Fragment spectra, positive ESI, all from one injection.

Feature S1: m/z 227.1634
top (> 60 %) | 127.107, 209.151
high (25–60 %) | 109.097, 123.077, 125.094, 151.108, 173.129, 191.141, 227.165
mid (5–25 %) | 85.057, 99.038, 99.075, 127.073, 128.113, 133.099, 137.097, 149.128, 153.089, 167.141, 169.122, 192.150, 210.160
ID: C13H23O3+; most likely C13H22O3 as [M+H]+. No structure assigned. Much of the strong signal is not assigned to this ion. RT 164 s.

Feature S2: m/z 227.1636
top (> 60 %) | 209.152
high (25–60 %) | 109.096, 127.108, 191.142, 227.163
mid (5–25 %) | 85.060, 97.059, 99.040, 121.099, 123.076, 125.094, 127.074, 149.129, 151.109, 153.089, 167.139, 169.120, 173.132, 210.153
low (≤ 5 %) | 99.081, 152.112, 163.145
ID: C13H23O3+; most likely C13H22O3 as [M+H]+. No structure assigned. RT 165 s.

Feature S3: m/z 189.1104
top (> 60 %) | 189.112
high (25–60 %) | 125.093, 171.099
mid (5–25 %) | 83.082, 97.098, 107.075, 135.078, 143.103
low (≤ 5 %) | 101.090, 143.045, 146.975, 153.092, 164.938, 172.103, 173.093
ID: Best ion formula, uncertain: C9H17O4+. A better scan would help confirm this. RT 168 s.

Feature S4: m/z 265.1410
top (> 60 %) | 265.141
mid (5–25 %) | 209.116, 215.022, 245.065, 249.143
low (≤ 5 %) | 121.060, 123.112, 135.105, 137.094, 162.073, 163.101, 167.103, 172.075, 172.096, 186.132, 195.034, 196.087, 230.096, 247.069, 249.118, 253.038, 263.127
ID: Composition C15H21O4+; not identified further. A better scan would help confirm this. RT 171 s.

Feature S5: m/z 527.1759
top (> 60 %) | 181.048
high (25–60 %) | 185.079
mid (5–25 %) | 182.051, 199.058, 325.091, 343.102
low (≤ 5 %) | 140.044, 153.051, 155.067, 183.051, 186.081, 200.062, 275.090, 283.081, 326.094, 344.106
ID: Tentatively COc1cc(C(=O)OCC2OC(Oc3cc(OC)c(OC)c(OC)c3)C(O)C(O)C2O)cc(OC)c1O or a related isomer (C24H30O13, [M+H]+). Class: Tannins. RT 171 s.
Peak assignments: 343.102: C15H19O9+; 325.091: C15H17O8+; 199.058: C9H11O5+; 185.079: C9H13O4+; 181.048: C9H9O4+
Candidates for C24H30O13 [M+H]+, with the chance of each: COc1cc(C(=O)OCC2OC(Oc3cc(OC)c(OC)c(OC)c3)C(O)C(O)C2O)cc(OC)c1O (12%); COc1cc(OC)c(OC2OC(COC(=O)c3cc(OC)c(O)c(OC)c3)C(O)C(O)C2O)c(OC)c1 (in silico) (4%); not listed (84%)

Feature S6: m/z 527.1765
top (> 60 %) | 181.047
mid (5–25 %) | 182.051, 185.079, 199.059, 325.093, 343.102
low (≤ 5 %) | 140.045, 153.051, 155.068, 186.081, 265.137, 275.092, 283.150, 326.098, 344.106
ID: Tentatively COc1cc(C(=O)OCC2OC(Oc3cc(OC)c(OC)c(OC)c3)C(O)C(O)C2O)cc(OC)c1O or a related isomer (C24H30O13, [M+H]+). RT 172 s.
Peak assignments: 343.102: C15H19O9+; 325.093: C15H17O8+; 199.059: C9H11O5+; 185.079: C9H13O4+; 181.047: C9H9O4+
Candidates for C24H30O13 [M+H]+, with the chance of each: COc1cc(C(=O)OCC2OC(Oc3cc(OC)c(OC)c(OC)c3)C(O)C(O)C2O)cc(OC)c1O (12%); COc1cc(OC)c(OC2OC(COC(=O)c3cc(OC)c(O)c(OC)c3)C(O)C(O)C2O)c(OC)c1 (in silico) (4%); not listed (84%)

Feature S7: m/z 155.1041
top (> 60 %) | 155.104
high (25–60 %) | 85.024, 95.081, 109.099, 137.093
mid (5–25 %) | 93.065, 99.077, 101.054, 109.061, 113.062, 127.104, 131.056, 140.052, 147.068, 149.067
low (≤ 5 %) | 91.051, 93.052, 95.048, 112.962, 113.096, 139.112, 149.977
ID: Neutral losses: H2O to 137.093, CH2O2 to 109.099. Tentative formulas, best first: C7H16NaO2+ 0.11. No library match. RT 185 s.

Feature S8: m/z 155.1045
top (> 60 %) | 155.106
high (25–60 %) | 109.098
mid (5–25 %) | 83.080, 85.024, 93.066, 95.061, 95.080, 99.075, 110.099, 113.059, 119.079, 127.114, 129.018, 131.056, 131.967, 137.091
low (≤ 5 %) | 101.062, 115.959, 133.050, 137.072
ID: Neutral losses: CH2O2 to 109.098. Fragments with one fitting formula: 95.061 C5H7N2+. No formula scored well. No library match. RT 186 s.

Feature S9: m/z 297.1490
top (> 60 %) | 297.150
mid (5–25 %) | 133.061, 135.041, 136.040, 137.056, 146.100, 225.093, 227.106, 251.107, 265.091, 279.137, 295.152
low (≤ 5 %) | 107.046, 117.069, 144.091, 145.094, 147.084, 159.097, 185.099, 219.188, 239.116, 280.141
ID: Best ion formula, uncertain: C19H21O3+. A better scan would help confirm this. RT 187 s.

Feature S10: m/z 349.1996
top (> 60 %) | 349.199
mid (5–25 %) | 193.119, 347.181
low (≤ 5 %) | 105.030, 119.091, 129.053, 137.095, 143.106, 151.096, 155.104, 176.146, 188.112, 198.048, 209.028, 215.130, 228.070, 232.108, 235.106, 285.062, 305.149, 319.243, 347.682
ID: Best ion formula, uncertain: C20H29O5+. A better scan would help confirm this. RT 187 s.

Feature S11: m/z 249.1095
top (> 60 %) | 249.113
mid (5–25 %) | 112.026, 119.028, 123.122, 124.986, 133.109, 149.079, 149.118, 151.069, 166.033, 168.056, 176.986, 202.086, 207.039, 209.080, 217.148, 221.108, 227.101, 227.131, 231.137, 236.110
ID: Composition C12H18NaO4+; not identified further. This ion alone may not settle the call. RT 189 s.

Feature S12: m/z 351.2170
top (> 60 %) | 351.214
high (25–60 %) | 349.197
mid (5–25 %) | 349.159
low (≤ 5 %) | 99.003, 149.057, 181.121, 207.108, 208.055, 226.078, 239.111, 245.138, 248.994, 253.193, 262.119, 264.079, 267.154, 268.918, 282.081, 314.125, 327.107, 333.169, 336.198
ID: Best ion formula, uncertain: C18H32NaO5+. A better scan would help confirm this. RT 189 s.

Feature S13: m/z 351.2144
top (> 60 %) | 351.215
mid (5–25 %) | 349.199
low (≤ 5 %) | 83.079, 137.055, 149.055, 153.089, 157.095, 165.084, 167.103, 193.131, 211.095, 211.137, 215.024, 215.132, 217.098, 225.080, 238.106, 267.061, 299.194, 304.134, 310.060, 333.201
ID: Best ion formula, uncertain: C18H32NaO5+. A better scan would help confirm this. RT 192 s.

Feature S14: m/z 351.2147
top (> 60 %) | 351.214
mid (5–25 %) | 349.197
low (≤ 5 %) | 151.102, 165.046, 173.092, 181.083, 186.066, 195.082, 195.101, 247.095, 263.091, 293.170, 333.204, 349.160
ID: C18H32NaO5+; most likely C18H32O5 as [M+Na]+. No structure assigned. RT 193 s.

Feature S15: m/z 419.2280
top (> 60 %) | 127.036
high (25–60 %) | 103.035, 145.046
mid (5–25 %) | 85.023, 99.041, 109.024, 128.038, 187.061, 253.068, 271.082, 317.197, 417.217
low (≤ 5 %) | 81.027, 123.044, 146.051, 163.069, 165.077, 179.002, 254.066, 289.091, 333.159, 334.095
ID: Best ion formula, uncertain: C20H35O9+. A better scan would help confirm this. Much of the strong signal is not assigned to this ion. RT 193 s.

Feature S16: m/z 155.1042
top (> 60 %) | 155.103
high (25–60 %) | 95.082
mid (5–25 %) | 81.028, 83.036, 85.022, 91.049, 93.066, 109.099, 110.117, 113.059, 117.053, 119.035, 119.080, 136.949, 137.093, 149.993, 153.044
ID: Best ion formula, uncertain: C7H16NaO2+. A better scan would help confirm this. RT 194 s.

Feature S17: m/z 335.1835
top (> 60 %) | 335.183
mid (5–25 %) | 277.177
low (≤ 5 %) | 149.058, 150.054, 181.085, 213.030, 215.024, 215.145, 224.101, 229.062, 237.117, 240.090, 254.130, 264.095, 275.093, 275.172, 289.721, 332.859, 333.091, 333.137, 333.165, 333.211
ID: Best ion formula, uncertain: C17H28NaO5+. This ion alone may not settle the call. RT 194 s.

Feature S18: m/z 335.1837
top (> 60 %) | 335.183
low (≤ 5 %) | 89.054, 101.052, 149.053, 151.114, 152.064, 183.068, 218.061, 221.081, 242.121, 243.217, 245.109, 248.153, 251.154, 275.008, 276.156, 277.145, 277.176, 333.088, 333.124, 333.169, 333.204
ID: Best ion formula, uncertain: C17H28NaO5+. This ion alone may not settle the call. RT 196 s.

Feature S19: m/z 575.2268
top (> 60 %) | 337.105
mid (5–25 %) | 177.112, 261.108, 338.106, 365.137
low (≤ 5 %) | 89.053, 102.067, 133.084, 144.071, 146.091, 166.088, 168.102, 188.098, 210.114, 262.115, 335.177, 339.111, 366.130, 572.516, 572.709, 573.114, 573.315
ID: Best ion formula, uncertain: C31H36NaO9+. RT 199 s.

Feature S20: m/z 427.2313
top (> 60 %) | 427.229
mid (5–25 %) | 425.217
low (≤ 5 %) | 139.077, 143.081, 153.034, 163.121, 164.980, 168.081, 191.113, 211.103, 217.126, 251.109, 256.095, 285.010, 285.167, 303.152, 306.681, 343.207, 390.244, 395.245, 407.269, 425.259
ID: Composition C20H36NaO8+; not identified further. This ion alone may not settle the call. RT 201 s.

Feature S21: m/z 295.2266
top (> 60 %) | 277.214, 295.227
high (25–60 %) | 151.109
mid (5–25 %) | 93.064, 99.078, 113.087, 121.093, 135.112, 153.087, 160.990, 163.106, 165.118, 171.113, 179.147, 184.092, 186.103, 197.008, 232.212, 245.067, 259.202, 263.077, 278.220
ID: Best ion formula, uncertain: C18H31O3+. Much of the strong signal is not assigned to this ion. RT 203 s.

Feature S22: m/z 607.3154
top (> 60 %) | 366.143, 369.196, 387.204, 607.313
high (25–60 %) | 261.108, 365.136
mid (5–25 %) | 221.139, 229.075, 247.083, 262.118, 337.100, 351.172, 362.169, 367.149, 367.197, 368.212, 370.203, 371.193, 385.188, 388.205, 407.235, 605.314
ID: Best ion formula, uncertain: C33H43N4O7+. A better scan would help confirm this. RT 203 s.
Peak assignments: 607.313: C33H43N4O7+ precursor; 369.196: C25H25N2O+; 368.212: C25H26N3+; 366.143: C20H20N3O4+; 362.169: C18H24N3O5+; 337.100: C15H17N2O7+; 262.118: C13H16N3O3+

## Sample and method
Organism: Homo sapiens
Acquired on: maXis
This injection: clinical group: healthy; material: skin
Dataset: DrugMetabolism
